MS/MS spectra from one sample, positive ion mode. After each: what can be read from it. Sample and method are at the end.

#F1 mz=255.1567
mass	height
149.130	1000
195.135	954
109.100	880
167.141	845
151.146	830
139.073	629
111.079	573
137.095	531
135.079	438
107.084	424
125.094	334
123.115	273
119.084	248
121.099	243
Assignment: Best ion formula, uncertain: C14H23O4+. A better scan would help confirm this. Some main peaks are unassigned, so the spectrum may be mixed. RT 4.0 min.

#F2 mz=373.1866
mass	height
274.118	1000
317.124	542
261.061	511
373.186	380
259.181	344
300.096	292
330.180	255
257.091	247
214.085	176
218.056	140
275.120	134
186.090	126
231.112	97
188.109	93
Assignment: Reads as calcium adduct ion (CaC15H31N3O5+). (p = 0.74). RT 4.1 min.

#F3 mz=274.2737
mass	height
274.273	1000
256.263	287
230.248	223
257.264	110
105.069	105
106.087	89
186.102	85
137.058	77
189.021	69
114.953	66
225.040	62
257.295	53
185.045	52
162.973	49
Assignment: The ion is C16H36NO2+. RT 4.2 min.

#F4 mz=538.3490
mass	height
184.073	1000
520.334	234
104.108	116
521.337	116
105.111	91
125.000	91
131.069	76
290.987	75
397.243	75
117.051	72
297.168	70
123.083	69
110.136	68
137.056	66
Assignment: Likely formula C26H52NO8P ([M+H]+, ion C26H53NO8P+). (p = 0.77). RT 4.3 min.
Peak assignments: 125.000: C2H6O4P+ | 131.069: C6H11O3+ | 520.334: C26H51NO7P+ loss of H2O

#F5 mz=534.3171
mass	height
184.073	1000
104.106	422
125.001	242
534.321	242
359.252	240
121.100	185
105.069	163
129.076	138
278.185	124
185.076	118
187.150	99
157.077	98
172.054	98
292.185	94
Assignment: Best ion formula, uncertain: C26H49NO8P+. (p = 0.90). RT 4.4 min.
Peak assignments: 104.106: C5H14NO+ | 105.069: C8H9+ | 121.100: C9H13+ | 278.185: C13H29NO3P+ | 534.321: precursor

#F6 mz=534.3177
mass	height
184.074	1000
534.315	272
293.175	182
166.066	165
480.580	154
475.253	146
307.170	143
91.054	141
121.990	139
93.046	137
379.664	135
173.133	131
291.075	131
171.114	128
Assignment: Best ion formula, uncertain: C26H49NO8P+. A better scan would help confirm this. RT 4.4 min.

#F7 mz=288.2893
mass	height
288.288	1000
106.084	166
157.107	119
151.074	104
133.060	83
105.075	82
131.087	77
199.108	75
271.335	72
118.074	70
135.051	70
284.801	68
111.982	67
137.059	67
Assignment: Best ion formula, uncertain: C17H38NO2+. RT 4.5 min.

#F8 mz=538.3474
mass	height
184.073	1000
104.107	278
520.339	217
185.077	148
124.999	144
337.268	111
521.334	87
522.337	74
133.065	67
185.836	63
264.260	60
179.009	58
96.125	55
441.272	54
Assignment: A weak lead: LPC 18:1;O, C26H52NO8P, [M+H]+. (p = 0.59). RT 4.5 min.
Peak assignments: 104.107: C5H14NO+ | 124.999: C2H6O4P+ | 133.065: C9H9O+ | 179.009: C5H8O5P+ | 441.272: C24H42O5P+ loss of C2H11NO3 | 520.339: C26H51NO7P+ loss of H2O

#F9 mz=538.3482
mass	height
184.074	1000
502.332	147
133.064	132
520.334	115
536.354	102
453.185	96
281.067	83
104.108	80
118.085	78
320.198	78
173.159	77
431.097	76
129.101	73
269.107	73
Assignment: Likely formula C26H52NO8P ([M+H]+, ion C26H53NO8P+). Likely class: Glycerophospholipids. (p = 0.71). RT 4.5 min.
Peak assignments: 118.085: C5H12NO2+ | 133.064: C9H9O+ | 320.198: C15H31NO4P+ | 520.334: C26H51NO7P+ loss of H2O

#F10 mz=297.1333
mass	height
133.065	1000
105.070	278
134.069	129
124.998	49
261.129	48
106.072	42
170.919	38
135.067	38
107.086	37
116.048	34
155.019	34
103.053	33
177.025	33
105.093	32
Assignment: Best ion formula, uncertain: C15H21O6+. A better scan would help confirm this. (p = 0.76). RT 4.5 min.
Peak assignments: 105.070: C8H9+ loss of C7H12O6 | 133.065: C9H9O+ loss of C6H12O5

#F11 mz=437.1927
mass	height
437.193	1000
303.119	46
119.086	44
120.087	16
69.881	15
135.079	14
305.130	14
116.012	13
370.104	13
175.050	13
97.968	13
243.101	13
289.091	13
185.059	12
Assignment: Best ion formula, uncertain: C24H30NaO6+. A better scan would help confirm this. RT 4.6 min.

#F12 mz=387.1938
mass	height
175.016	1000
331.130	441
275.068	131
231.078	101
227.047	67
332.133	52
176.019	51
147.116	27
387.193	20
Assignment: Best ion formula, uncertain: C19H32O6P+. RT 4.8 min.

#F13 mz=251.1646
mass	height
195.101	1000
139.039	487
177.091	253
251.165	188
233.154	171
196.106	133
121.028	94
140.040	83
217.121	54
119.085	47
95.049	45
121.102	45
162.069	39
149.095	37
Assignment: [M+H]+ of C15H22O3, probably 3,5-Di-Tert-Butyl-4-Hydroxybenzoic Acid, CC(C)(C)c1cc(C(=O)O)cc(C(C)(C)C)c1O. Likely class: Benzene and substituted derivatives. (p = 0.70). RT 5.1 min.
Peak assignments: 95.049: C6H7O+ loss of C9H16O2 | 119.085: C9H11+ loss of C6H12O3 | 121.028: C7H5O2+ loss of C8H18O | 139.039: C7H7O3+ loss of C8H16 | 177.091: C11H13O2+ loss of C4H10O | 195.101: C11H15O3+ loss of C4H8 | 217.121: C14H17O2+ loss of CH6O | 233.154: C15H21O2+ loss of H2O | 251.165: precursor
Possible structures for C15H22O3 [M+H]+ (probability): 3,5-Di-Tert-Butyl-4-Hydroxybenzoic Acid, CC(C)(C)c1cc(C(=O)O)cc(C(C)(C)C)c1O (70%) | other (30%)

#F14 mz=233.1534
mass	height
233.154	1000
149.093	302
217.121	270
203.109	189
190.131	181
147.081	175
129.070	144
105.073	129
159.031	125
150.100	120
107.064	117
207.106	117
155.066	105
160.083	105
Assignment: Best ion formula, uncertain: C15H21O2+. Some main peaks are unassigned, so the spectrum may be mixed. RT 5.1 min.

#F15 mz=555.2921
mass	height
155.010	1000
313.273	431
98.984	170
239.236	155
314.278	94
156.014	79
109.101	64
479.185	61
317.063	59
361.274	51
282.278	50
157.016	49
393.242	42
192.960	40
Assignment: A weak lead: LPI 16:0, C25H49O12P, [M+H-H2O]+. (p = 0.51). RT 5.5 min.
Peak assignments: 98.984: H4O4P+ | 109.101: C8H13+ | 155.010: C3H8O5P+ | 239.236: C16H31O+ | 313.273: C19H37O3+ | 317.063: C9H18O10P+ | 361.274: C23H37O3+ loss of C2H11O8P

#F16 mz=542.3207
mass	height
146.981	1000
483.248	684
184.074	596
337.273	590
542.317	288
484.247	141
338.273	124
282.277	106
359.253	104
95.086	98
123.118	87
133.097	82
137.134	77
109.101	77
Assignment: Probably LPC 18:2, C26H50NO7P, as [M+Na]+. (p = 0.76). RT 5.5 min.
Peak assignments: 95.086: C7H11+ | 109.101: C8H13+ | 146.981: C2H5NaO4P+ | 282.277: C18H36NO+ | 337.273: C21H37O3+ | 359.253: C21H36NaO3+ loss of C5H14NO4P | 483.248: C23H41NaO7P+ loss of C3H9N | 542.317: precursor

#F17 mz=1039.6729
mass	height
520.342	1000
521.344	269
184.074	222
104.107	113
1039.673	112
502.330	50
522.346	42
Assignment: Best ion formula, uncertain: C52H101N2O14P2+. Some main peaks are unassigned, so the spectrum may be mixed. RT 5.7 min.

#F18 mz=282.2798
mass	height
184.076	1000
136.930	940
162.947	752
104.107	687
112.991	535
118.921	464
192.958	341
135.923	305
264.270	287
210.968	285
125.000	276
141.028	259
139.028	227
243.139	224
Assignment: Precursor loses H2O to 264.270. By mass alone: 104.107 C5H14NO+. Commonly read as 104.107 (choline), though other structures fit. No formula scored well. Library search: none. RT 5.7 min.

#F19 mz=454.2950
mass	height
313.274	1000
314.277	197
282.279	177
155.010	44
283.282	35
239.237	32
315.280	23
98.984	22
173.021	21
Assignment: The ion is C21H45NO7P+. RT 5.8 min.

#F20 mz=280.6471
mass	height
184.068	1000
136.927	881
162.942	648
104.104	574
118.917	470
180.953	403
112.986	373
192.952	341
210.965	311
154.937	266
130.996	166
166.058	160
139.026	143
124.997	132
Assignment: Likely inorganic or metal-containing ion. (p = 0.80). RT 6.2 min.

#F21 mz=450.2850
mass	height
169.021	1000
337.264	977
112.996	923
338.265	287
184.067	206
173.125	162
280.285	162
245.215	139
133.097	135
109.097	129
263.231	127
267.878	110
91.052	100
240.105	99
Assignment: No formula scored well. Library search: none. RT 6.3 min.

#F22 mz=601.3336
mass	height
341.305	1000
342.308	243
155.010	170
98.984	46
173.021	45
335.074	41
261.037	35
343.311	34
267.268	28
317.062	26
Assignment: Probably LPI 18:0, C27H53O12P, as [M+H]+. (p = 0.78). RT 6.4 min.
Peak assignments: 98.984: H4O4P+ | 155.010: C3H8O5P+ | 173.021: C3H10O6P+ | 335.074: C9H20O11P+ | 341.305: C21H41O3+

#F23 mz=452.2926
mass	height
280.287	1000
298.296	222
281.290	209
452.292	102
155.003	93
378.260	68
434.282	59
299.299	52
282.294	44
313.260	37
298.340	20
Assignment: Ranked ion formulas (unconfirmed): C24H42N3O3S+, score 0.20. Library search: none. RT 6.5 min.

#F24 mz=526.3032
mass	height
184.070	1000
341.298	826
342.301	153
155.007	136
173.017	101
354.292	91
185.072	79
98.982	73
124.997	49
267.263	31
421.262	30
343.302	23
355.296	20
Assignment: Best ion formula, uncertain: C24H47NO9P+. The selected precursor is its M+2 isotope peak. RT 6.6 min.

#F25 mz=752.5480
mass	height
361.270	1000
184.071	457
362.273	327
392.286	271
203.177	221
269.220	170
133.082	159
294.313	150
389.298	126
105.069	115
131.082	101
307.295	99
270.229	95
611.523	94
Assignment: By mass alone: 105.069 C8H9+. No formula scored well. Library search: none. RT 6.7 min.

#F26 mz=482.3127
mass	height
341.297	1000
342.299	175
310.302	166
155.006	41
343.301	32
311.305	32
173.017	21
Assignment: Best ion formula, uncertain: C23H47NO7P+. The selected precursor is its M+2 isotope peak. (p = 0.53). RT 6.7 min.

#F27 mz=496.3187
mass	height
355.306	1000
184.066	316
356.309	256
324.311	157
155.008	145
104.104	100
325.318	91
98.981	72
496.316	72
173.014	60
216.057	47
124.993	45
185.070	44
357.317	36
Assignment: Ranked ion formulas (unconfirmed): C26H46N3O4S+, score 0.34. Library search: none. RT 7.2 min.

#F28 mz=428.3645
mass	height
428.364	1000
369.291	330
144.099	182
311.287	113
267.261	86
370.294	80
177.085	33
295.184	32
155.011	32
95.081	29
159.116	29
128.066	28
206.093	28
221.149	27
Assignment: Precursor loses C3H9N to 369.291. By mass alone: 159.116 C12H15+. No formula scored well. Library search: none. RT 7.6 min.

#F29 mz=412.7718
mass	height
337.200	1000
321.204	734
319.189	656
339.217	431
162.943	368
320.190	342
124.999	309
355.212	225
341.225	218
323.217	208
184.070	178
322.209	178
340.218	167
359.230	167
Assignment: No formula scored well. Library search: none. RT 7.8 min.

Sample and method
Organism: Homo sapiens
Acquired on: maXis
Run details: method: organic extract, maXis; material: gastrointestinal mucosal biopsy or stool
Project: Human dataset
Repository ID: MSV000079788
